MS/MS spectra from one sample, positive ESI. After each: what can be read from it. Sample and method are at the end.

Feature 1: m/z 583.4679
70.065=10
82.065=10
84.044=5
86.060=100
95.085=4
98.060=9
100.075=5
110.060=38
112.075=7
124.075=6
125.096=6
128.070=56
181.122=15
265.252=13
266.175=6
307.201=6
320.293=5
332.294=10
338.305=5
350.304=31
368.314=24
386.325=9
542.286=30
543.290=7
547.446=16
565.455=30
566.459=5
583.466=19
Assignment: Neutral losses: 2 H2O to 547.446. Likely formula C33H62N2O6 ([M+H]+, ion C33H63N2O6+). Eluted at 431 s.

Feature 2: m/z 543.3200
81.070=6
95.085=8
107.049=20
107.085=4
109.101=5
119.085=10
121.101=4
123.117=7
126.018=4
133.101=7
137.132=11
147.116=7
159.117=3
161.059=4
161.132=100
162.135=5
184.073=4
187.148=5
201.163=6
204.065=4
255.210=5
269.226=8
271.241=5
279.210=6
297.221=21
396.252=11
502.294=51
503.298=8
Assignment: By mass alone: 161.132 C12H17+, 137.132 C10H17+, 119.085 C9H11+, 107.049 C7H7O+, 95.085 C7H11+. Tentative formulas, best first: C34H43N2O4+ 0.48. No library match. Eluted at 427 s.

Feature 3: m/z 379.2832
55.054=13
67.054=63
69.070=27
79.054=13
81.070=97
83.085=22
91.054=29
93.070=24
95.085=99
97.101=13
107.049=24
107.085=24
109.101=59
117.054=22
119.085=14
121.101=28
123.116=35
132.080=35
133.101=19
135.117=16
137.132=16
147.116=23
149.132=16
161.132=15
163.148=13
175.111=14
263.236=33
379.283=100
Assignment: Main product ions: 95.085 C7H11+, 81.070 C6H9+, 67.054 C5H7+. Best ion formula, uncertain: C23H39O4+. Eluted at 427 s.

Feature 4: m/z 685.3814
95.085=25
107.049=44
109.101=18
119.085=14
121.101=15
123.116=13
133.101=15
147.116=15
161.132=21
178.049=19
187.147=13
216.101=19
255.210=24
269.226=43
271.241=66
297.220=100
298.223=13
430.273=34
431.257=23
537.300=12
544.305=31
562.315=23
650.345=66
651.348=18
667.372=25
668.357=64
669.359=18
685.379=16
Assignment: Neutral losses: H2O to 667.372, H2O + NH3 to 650.345. By mass alone: 161.132 C12H17+, 121.101 C9H13+, 109.101 C8H13+, 107.049 C7H7O+, 95.085 C7H11+. Tentative formulas, best first: C33H57N4O9S+ 0.25; C41H53N2O7+ 0.22. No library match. Eluted at 419 s.

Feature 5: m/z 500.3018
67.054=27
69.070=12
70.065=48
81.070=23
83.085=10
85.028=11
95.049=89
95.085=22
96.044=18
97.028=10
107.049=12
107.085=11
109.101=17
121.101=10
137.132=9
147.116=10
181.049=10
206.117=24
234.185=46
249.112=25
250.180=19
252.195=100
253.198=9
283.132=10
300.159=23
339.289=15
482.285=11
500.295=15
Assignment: By mass alone: 95.085 C7H11+, 95.049 C6H7O+, 81.070 C6H9+, 70.065 C4H8N+, 67.054 C5H7+. Possible markers: 70.065 (proline immonium). Tentative formulas, best first: C26H46NO6S+ 0.51. Top candidate: [M+H]+ of C26H45NO6S. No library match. Eluted at 424 s.

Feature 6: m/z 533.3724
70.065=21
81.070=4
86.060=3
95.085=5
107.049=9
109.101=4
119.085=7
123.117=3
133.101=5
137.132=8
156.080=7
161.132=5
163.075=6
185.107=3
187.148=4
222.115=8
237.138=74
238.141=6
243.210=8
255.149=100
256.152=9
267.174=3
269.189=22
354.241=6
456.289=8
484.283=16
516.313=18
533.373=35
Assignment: By mass alone: 156.080 C11H10N+, 137.132 C10H17+, 119.085 C9H11+, 107.049 C7H7O+, 70.065 C4H8N+. Possible markers: 70.065 (proline immonium). Tentative formulas, best first: C34H49N2O3+ 0.41. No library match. Eluted at 428 s.

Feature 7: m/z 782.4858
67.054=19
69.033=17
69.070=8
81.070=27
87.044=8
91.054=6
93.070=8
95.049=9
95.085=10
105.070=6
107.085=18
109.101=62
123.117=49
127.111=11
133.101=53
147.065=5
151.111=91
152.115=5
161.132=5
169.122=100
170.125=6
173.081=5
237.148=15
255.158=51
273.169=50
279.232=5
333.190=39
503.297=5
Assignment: By mass alone: 169.122 C10H17O2+, 151.111 C10H15O+, 133.101 C10H13+, 123.117 C9H15+, 109.101 C8H13+. No confident formula. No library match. Eluted at 425 s.

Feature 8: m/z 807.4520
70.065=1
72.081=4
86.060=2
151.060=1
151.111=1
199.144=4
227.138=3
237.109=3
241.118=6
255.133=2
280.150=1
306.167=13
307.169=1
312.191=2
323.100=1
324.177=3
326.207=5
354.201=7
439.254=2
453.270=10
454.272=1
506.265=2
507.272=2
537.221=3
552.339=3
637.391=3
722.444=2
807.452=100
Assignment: By mass alone: 151.111 C10H15O+, 151.060 C5H11O5+, 86.060 C4H8NO+, 72.081 C4H10N+, 70.065 C4H8N+. No confident formula. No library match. Eluted at 420 s.

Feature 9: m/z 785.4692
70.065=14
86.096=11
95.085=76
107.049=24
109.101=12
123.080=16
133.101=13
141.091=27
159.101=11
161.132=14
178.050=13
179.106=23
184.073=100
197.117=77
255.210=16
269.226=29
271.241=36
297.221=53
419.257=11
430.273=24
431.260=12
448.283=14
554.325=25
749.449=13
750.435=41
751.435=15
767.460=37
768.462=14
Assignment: Neutral losses: H2O to 767.460, 2 H2O to 749.449. By mass alone: 161.132 C12H17+, 141.091 C8H13O2+, 123.080 C8H11O+, 107.049 C7H7O+, 95.085 C7H11+. No confident formula. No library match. Eluted at 420 s.

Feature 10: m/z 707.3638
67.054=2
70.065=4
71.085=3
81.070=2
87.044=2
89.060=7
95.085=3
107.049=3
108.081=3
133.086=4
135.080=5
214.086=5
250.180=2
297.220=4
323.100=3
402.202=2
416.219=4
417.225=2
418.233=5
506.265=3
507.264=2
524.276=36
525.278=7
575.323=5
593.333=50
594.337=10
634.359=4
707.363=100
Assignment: By mass alone: 135.080 C9H11O+, 133.086 C6H13O3+, 108.081 C7H10N+, 89.060 C4H9O2+, 70.065 C4H8N+. No confident formula. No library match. Eluted at 424 s.

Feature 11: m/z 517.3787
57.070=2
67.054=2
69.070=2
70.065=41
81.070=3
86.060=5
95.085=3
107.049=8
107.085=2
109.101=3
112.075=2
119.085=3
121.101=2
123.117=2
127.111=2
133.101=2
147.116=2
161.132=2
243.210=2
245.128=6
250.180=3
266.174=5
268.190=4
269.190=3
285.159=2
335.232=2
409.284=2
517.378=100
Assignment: By mass alone: 119.085 C9H11+, 107.049 C7H7O+, 95.085 C7H11+, 86.060 C4H8NO+, 70.065 C4H8N+. Possible markers: 70.065 (proline immonium). Tentative formulas, best first: C34H49N2O2+ 0.44. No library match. Eluted at 421 s.

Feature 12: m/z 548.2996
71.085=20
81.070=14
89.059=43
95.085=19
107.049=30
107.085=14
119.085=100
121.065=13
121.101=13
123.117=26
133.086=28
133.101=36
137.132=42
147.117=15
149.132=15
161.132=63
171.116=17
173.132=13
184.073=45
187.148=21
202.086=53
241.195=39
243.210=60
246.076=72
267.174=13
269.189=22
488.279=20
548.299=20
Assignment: Neutral losses: C2H4O2 to 488.279. By mass alone: 161.132 C12H17+, 137.132 C10H17+, 133.101 C10H13+, 119.085 C9H11+, 89.059 C4H9O2+. Possible markers: 89.059 (polyethylene glycol unit). No confident formula. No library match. Eluted at 425 s.

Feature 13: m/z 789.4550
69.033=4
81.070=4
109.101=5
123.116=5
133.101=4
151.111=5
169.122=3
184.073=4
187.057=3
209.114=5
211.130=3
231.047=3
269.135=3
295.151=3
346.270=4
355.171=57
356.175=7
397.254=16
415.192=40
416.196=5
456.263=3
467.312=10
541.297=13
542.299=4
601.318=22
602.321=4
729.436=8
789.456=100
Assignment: By mass alone: 151.111 C10H15O+, 133.101 C10H13+, 123.116 C9H15+, 109.101 C8H13+, 69.033 C4H5O+. No confident formula. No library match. Eluted at 431 s.

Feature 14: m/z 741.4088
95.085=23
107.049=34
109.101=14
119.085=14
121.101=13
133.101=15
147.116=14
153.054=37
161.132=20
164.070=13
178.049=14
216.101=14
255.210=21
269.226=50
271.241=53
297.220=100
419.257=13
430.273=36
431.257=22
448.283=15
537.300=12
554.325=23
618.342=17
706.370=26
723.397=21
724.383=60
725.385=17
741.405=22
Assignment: Neutral losses: NH3 to 724.383, H2O to 723.397. By mass alone: 161.132 C12H17+, 153.054 C8H9O3+, 133.101 C10H13+, 107.049 C7H7O+, 95.085 C7H11+. Tentative formulas, best first: C44H57N2O8+ 0.67; C36H61N4O10S+ 0.24. Top candidate: [M+H]+ of C44H56N2O8. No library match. Eluted at 429 s.

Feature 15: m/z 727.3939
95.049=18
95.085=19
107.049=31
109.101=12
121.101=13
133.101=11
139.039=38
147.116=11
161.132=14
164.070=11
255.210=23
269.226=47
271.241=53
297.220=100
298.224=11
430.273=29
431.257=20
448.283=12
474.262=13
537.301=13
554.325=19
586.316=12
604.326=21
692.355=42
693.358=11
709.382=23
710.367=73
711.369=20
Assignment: Neutral losses: NH3 to 710.367, H2O to 709.382, H2O + NH3 to 692.355. By mass alone: 161.132 C12H17+, 139.039 C7H7O3+, 107.049 C7H7O+, 95.085 C7H11+, 95.049 C6H7O+. Tentative formulas, best first: C43H55N2O8+ 0.69. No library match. Eluted at 422 s.

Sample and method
Source given for the study: Alternaria
Acquired on: Q Exactive
Study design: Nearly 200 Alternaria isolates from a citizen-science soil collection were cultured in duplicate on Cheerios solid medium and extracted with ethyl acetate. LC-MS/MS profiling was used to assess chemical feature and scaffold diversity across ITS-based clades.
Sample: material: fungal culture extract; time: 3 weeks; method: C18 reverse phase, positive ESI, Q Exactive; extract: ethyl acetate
Study: Chemical and Genetic Fungal Diversity
Accession: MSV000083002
